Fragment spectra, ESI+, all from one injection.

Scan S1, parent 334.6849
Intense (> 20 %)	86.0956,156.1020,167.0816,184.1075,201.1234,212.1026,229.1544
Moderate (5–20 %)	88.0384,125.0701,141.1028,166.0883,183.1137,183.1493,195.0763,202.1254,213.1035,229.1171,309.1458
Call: Small ions: 88.0384 C3H6NO2+, 86.0956 C5H12N+. tR 2.6 min.

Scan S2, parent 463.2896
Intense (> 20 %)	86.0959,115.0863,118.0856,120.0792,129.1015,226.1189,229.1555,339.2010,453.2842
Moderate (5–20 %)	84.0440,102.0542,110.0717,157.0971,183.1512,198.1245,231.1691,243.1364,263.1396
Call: Small ions: 118.0856 C5H12NO2+, 115.0863 C5H11N2O+, 102.0542 C4H8NO2+, 86.0959 C5H12N+, 84.0440 C4H6NO+. tR 2.6 min.

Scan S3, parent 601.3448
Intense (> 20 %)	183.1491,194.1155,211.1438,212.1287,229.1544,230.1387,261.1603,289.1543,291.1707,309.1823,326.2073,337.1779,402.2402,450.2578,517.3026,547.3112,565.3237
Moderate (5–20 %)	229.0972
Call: Ion formula probably C28H49N4O10+. tR 2.6 min.
Peaks: 565.3237 C28H45N4O8+ loss of 2 H2O; 547.3112 C28H43N4O7+ loss of 3 H2O; 402.2402 C24H34O5+•; 326.2073 C16H28N3O4+; 309.1823 C16H25N2O4+; 291.1707 C16H23N2O3+; 289.1543 C16H21N2O3+; 261.1603 C15H21N2O2+; 230.1387 C11H20NO4+; 229.1544 C11H21N2O3+; 229.0972 C13H13N2O2+; 212.1287 C11H18NO3+; 211.1438 C11H19N2O2+; 183.1491 C10H19N2O+

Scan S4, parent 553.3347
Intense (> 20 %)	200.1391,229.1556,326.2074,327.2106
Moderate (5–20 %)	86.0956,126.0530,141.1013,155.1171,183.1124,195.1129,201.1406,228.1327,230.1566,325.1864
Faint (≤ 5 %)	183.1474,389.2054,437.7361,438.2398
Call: [M+H]+ of C26H44N6O7; a weak lead is CCC(C)C(NC(=O)C(N)CC(N)=O)C(=O)N1CCCC1C(=O)N1CCCC1C(=O)NC(CC(C)C)C(=O)O or something close to it. Class: Polypeptides. tR 2.6 min.
Structure candidates for C26H44N6O7 [M+H]+, most likely first: CCC(C)C(NC(=O)C(N)CC(N)=O)C(=O)N1CCCC1C(=O)N1CCCC1C(=O)NC(CC(C)C)C(=O)O 0.30; CCC(C)C(NC(=O)C1CCCN1C(=O)C1CCCN1C(=O)C(NC(=O)C(N)CC(N)=O)C(C)CC)C(=O)O (in silico) 0.10; something else 0.60
Peaks: 438.2398 C25H32N3O4+; 326.2074 C16H28N3O4+; 325.1864 C15H25N4O4+; 229.1556 C11H21N2O3+; 200.1391 C9H18N3O2+; 195.1129 C10H15N2O2+; 183.1124 C9H15N2O2+; 155.1171 C8H15N2O+; 141.1013 C7H13N2O+; 86.0956 C5H12N+

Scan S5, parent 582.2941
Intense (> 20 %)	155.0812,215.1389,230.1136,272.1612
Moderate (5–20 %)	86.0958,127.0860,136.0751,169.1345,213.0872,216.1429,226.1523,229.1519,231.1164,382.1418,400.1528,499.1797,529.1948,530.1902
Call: Small ions: 169.1345 C9H17N2O+, 86.0958 C5H12N+. tR 2.7 min.

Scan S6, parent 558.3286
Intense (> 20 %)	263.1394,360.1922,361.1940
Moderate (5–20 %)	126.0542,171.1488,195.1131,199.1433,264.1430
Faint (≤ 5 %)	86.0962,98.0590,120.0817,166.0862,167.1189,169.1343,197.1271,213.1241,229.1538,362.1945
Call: Likely CC(C)C(N)C(=O)NC(C(=O)N1CCCC1C(=O)N1CCCC1C(=O)NC(Cc1ccccc1)C(=O)O)C(C)C or a close isomer (C29H43N5O6, [M+H]+). Class: Polypeptides. tR 2.7 min.
Structure candidates for C29H43N5O6 [M+H]+, most likely first: CC(C)C(N)C(=O)NC(C(=O)N1CCCC1C(=O)N1CCCC1C(=O)NC(Cc1ccccc1)C(=O)O)C(C)C 0.78; something else 0.22
Peaks: 360.1922 C19H26N3O4+; 263.1394 C14H19N2O3+; 199.1433 C10H19N2O2+; 195.1131 C10H15N2O2+; 171.1488 C9H19N2O+; 126.0542 C6H8NO2+

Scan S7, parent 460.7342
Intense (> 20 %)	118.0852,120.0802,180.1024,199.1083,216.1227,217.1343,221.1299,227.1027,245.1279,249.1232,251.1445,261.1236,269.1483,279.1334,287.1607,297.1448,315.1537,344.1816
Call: Small ions: 120.0802 C8H10N+. tR 2.7 min.

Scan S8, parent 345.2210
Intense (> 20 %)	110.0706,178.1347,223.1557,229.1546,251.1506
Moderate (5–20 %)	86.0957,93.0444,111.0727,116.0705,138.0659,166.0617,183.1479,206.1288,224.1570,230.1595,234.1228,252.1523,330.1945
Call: Likely magnesium adduct ion: MgC13H34N2O5Na+. tR 2.7 min.

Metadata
Organism: Veillonella montpellierensis
Mass spectrometer: maXis
Strain: Veillonella montpellierensis DNF00314
Extract: methanol
Material: bacterial culture
Method: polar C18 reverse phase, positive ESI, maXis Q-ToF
Time: 72 h anaerobic incubation
Medium: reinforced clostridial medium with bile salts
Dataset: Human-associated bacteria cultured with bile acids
